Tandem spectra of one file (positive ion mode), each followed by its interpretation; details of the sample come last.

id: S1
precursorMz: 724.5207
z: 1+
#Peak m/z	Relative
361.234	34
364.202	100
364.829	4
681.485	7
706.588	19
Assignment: Probably PE 36:3, C41H76NO8P, as [M+H-H2O]+. (p = 0.76). RT 86.1 min.
Fragment ions: 364.202 C20H31NO3P+ | 361.234 C22H33O4+

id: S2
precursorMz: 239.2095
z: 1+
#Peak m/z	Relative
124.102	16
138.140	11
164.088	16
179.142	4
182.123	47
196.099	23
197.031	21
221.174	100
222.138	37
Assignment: Composition C14H27N2O+; not identified further. This scan alone may not settle the call. Much of the strong signal is not assigned to this ion. RT 86.3 min.

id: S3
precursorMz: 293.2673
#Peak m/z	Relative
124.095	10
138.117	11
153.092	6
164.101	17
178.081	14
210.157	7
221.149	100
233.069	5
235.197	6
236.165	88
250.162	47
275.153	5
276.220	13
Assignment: Composition C17H33N4+; not identified further. This scan alone may not settle the call. Much of the strong signal is not assigned to this ion. RT 86.3 min.

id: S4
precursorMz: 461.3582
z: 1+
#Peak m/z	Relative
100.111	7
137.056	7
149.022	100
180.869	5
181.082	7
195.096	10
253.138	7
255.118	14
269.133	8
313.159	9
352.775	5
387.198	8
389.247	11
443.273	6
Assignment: C29H49O4+; most likely C29H48O4 as [M+H]+. No structure assigned. Class: Benzene and substituted derivatives. (p = 0.78). RT 86.3 min.
Fragment ions: 149.022 C8H5O3+
Structure candidates for C29H48O4 [M+H]+, most likely first: 1-O-decyl 2-O-undecyl benzene-1,2-dicarboxylate, CCCCCCCCCCCOC(=O)c1ccccc1C(=O)OCCCCCCCCCC 20% | 2-henicosoxycarbonylbenzoic acid, CCCCCCCCCCCCCCCCCCCCCOC(=O)c1ccccc1C(=O)O 7% | other 73%

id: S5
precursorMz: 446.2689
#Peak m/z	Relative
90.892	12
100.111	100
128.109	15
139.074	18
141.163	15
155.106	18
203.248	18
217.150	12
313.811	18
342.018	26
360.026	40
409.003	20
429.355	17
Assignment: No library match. Formula: undetermined. By mass alone: 155.106 C9H15O2+, 141.163 C10H21+, 139.074 C8H11O2+, 100.111 C6H14N+. RT 86.3 min.

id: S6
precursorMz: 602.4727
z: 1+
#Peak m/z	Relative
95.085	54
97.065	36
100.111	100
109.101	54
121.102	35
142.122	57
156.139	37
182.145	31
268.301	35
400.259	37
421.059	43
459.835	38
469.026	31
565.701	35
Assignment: Tentative composition C37H64NO5+. (p = 0.78). RT 86.3 min.
Fragment ions: 400.259 C25H36O4+• | 142.122 C8H16NO+ | 109.101 C8H13+ | 100.111 C6H14N+ | 97.065 C6H9O+ | 95.085 C7H11+
Structure candidates for C37H63NO5 [M+H]+, most likely first: COC1CC23COCC(C)(C1OCC(C)(N)C(C)C)C2CCC1C3=CCC2(C)C(C(=O)O)C(C)(C(C)C(C)C)CCC12C 10% | other 90%

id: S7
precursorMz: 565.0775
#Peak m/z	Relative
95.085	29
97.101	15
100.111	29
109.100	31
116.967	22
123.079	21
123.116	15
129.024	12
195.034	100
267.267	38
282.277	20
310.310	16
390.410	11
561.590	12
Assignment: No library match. Formula: undetermined. By mass alone: 123.116 C9H15+, 109.100 C8H13+, 100.111 C6H14N+, 95.085 C7H11+. RT 86.4 min.

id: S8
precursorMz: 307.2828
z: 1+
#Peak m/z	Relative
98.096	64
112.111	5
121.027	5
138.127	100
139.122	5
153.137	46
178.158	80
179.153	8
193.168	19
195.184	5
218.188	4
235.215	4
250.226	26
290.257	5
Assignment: Tentatively CCC1CC(=NN=C2CC(C)(C)NC(C)(C)C2)CC(C)(C)N1 or a related isomer (C18H34N4, [M+H]+). (p = 0.51). RT 86.5 min.
Fragment ions: 290.257 C18H32N3+ | 250.226 C15H28N3+ | 235.215 C15H27N2+ | 218.188 C15H24N+ | 195.184 C12H23N2+ | 193.168 C12H21N2+ | 179.153 C11H19N2+ | 178.158 C12H20N+ | 153.137 C9H17N2+ | 139.122 C8H15N2+ | 138.127 C9H16N+ | 112.111 C7H14N+ | 98.096 C6H12N+
Structure candidates for C18H34N4 [M+H]+, most likely first: CC1(C)CC(=NN=C2CC(C)(C)NC(C)(C)C2)CC(C)(C)N1 22% | CCC1CC(=NN=C2CC(C)(C)NC(C)(C)C2)CC(C)(C)N1 9% | other 69%

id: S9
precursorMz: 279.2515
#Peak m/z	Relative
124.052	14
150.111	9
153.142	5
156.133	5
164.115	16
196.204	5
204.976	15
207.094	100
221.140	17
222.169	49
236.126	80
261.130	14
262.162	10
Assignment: Tentative composition C16H31N4+. This scan alone may not settle the call. Much of the strong signal is not assigned to this ion. RT 87.0 min.

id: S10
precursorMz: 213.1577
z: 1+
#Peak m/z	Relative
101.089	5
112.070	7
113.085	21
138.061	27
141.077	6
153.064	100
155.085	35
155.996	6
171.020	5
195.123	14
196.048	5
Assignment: Composition C11H21N2O2+; not identified further. This scan alone may not settle the call. Much of the strong signal is not assigned to this ion. RT 87.1 min.

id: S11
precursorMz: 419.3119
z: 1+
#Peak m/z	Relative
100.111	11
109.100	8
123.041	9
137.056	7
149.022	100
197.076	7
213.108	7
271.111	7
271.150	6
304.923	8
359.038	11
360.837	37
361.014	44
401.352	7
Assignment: Tentatively Diisononyl phthalate, CC(C)CCCCCCOC(=O)c1ccccc1C(=O)OCCCCCCC(C)C or a related isomer (C26H42O4, [M+H]+). RT 87.2 min.

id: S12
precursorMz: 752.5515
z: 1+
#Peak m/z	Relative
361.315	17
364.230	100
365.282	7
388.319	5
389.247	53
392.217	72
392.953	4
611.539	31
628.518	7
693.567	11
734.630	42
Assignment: Tentative composition C43H79NO7P+. RT 87.3 min.

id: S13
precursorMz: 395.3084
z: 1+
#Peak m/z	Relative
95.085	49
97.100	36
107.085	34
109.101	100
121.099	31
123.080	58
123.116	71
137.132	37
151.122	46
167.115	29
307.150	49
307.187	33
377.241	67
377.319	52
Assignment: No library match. Formula: undetermined. By mass alone: 151.122 C9H15N2+, 123.116 C9H15+, 109.101 C8H13+, 107.085 C8H11+, 97.100 C7H13+, 95.085 C7H11+. RT 87.3 min.

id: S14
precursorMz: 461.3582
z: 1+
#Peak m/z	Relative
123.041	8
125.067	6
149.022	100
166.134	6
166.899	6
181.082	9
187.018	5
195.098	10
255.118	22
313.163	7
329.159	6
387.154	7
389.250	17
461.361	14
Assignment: C29H49O4+; most likely C29H48O4 as [M+H]+. No structure assigned. Class: Benzene and substituted derivatives. (p = 0.79). RT 87.4 min.
Fragment ions: 461.361 precursor | 149.022 C8H5O3+
Structure candidates for C29H48O4 [M+H]+, most likely first: 1-O-decyl 2-O-undecyl benzene-1,2-dicarboxylate, CCCCCCCCCCCOC(=O)c1ccccc1C(=O)OCCCCCCCCCC 20% | 2-henicosoxycarbonylbenzoic acid, CCCCCCCCCCCCCCCCCCCCCOC(=O)c1ccccc1C(=O)O 7% | other 73%

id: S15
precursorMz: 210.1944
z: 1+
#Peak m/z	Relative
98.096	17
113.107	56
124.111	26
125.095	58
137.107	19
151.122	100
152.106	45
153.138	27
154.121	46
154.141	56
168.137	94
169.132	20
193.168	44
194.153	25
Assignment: Composition C12H24N3+; not identified further. This scan alone may not settle the call. RT 87.4 min.

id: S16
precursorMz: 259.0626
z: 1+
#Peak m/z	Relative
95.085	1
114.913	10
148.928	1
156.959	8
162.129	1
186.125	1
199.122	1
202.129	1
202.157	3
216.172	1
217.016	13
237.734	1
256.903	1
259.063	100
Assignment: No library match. Formula: undetermined. Mass differences fit C3H6 to 217.016. By mass alone: 95.085 C7H11+. RT 87.5 min.

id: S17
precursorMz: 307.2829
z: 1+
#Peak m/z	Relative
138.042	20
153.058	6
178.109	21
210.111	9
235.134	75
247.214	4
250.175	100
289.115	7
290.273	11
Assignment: Composition C18H35N4+; not identified further. This scan alone may not settle the call. Much of the strong signal is not assigned to this ion. RT 87.5 min.

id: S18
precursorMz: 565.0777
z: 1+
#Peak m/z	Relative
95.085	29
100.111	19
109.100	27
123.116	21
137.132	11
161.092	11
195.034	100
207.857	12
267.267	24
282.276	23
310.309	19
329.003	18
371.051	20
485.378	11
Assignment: Tentatively dTDP-D-glucose, Cc1cn(C2CC(O)C(COP(=O)(O)OP(=O)(O)OC3OC(CO)C(O)C(O)C3O)O2)c(=O)[nH]c1=O or a related isomer (C16H26N2O16P2, [M+H]+). This scan alone may not settle the call. (p = 0.52). RT 87.6 min.
Fragment ions: 329.003 C8H13NO9P2+• | 137.132 C10H17+ | 123.116 C9H15+ | 109.100 C8H13+ | 100.111 C6H14N+ | 95.085 C7H11+
Structure candidates for C16H26N2O16P2 [M+H]+, most likely first: dTDP-D-glucose, Cc1cn(C2CC(O)C(COP(=O)(O)OP(=O)(O)OC3OC(CO)C(O)C(O)C3O)O2)c(=O)[nH]c1=O 52% | other 48%

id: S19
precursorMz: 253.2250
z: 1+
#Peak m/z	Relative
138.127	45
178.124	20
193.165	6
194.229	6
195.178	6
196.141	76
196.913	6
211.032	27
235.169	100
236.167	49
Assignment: Composition C15H29N2O+; not identified further. This scan alone may not settle the call. Much of the strong signal is not assigned to this ion. RT 87.8 min.

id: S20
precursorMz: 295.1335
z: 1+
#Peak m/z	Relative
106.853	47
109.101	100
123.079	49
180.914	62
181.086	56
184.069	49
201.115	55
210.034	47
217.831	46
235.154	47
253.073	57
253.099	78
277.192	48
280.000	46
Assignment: Reads as siloxane background ion. This scan alone may not settle the call. (p = 0.93). RT 88.1 min.

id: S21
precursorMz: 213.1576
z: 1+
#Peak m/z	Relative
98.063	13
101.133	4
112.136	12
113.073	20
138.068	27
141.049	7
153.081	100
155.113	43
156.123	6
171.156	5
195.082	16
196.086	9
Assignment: Composition C11H21N2O2+; not identified further. This scan alone may not settle the call. Much of the strong signal is not assigned to this ion. RT 88.2 min.

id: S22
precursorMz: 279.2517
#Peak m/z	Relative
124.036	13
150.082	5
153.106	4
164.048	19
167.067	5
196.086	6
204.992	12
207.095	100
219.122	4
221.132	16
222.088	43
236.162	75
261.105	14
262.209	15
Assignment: Tentative composition C16H31N4+. This scan alone may not settle the call. Much of the strong signal is not assigned to this ion. RT 88.2 min.

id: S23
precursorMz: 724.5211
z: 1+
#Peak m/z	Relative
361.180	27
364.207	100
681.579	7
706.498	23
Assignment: Composition C41H75NO7P+; not identified further. This scan alone may not settle the call. RT 88.2 min.

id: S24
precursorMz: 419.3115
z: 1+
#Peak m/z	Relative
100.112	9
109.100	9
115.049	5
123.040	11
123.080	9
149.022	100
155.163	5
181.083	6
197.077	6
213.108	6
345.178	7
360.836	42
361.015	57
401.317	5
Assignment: Tentatively Diisononyl phthalate, CC(C)CCCCCCOC(=O)c1ccccc1C(=O)OCCCCCCC(C)C or a related isomer (C26H42O4, [M+H]+). RT 88.3 min.

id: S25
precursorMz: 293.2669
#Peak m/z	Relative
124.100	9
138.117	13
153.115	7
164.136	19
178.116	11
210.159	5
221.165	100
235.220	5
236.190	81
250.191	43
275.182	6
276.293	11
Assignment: Composition C17H33N4+; not identified further. This scan alone may not settle the call. Much of the strong signal is not assigned to this ion. RT 88.5 min.

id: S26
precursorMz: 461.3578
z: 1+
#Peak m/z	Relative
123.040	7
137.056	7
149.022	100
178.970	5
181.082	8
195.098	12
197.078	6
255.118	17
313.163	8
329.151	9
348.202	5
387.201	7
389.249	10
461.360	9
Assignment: C29H49O4+; most likely C29H48O4 as [M+H]+. No structure assigned. Class: Benzene and substituted derivatives. (p = 0.78). RT 88.5 min.
Fragment ions: 461.360 precursor | 149.022 C8H5O3+
Structure candidates for C29H48O4 [M+H]+, most likely first: 1-O-decyl 2-O-undecyl benzene-1,2-dicarboxylate, CCCCCCCCCCCOC(=O)c1ccccc1C(=O)OCCCCCCCCCC 20% | 2-henicosoxycarbonylbenzoic acid, CCCCCCCCCCCCCCCCCCCCCOC(=O)c1ccccc1C(=O)O 7% | other 73%

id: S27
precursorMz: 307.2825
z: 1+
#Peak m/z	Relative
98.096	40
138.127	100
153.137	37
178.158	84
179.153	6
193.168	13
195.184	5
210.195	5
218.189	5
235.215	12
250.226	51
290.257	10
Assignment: Tentatively CCC1CC(=NN=C2CC(C)(C)NC(C)(C)C2)CC(C)(C)N1 or a related isomer (C18H34N4, [M+H]+). (p = 0.51). RT 88.6 min.
Fragment ions: 290.257 C18H32N3+ | 250.226 C15H28N3+ | 235.215 C15H27N2+ | 218.189 C15H24N+ | 210.195 C12H24N3+ | 195.184 C12H23N2+ | 193.168 C12H21N2+ | 179.153 C11H19N2+ | 178.158 C12H20N+ | 153.137 C9H17N2+ | 138.127 C9H16N+ | 98.096 C6H12N+
Structure candidates for C18H34N4 [M+H]+, most likely first: CC1(C)CC(=NN=C2CC(C)(C)NC(C)(C)C2)CC(C)(C)N1 22% | CCC1CC(=NN=C2CC(C)(C)NC(C)(C)C2)CC(C)(C)N1 9% | other 69%

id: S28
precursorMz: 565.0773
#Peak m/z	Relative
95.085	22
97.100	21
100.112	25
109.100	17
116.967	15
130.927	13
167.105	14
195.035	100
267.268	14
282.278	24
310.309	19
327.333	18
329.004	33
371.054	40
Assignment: Tentatively dTDP-D-glucose, Cc1cn(C2CC(O)C(COP(=O)(O)OP(=O)(O)OC3OC(CO)C(O)C(O)C3O)O2)c(=O)[nH]c1=O or a related isomer (C16H26N2O16P2, [M+H]+). This scan alone may not settle the call. (p = 0.52). RT 88.8 min.
Fragment ions: 167.105 C10H15O2+ | 109.100 C8H13+ | 100.112 C6H14N+ | 97.100 C7H13+ | 95.085 C7H11+
Structure candidates for C16H26N2O16P2 [M+H]+, most likely first: dTDP-D-glucose, Cc1cn(C2CC(O)C(COP(=O)(O)OP(=O)(O)OC3OC(CO)C(O)C(O)C3O)O2)c(=O)[nH]c1=O 52% | other 48%

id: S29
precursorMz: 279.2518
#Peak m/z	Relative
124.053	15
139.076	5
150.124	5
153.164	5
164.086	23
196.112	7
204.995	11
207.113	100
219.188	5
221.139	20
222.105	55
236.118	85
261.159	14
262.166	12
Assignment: Tentative composition C16H31N4+. This scan alone may not settle the call. Much of the strong signal is not assigned to this ion. RT 89.2 min.

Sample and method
Organism or sample type: Mus musculus
Preparation in this study: Modified Folch chloroform-methanol-water extraction; lipid layer in methanol; nanoUPLC HSS T3 column, 90 min gradient; Velos Orbitrap, HCD and CID, positive mode.
Material: lung
Method: LC-MS/MS lipidomics, HSS T3 column, Velos Orbitrap, positive mode
Strain: C57BL/6J
Project: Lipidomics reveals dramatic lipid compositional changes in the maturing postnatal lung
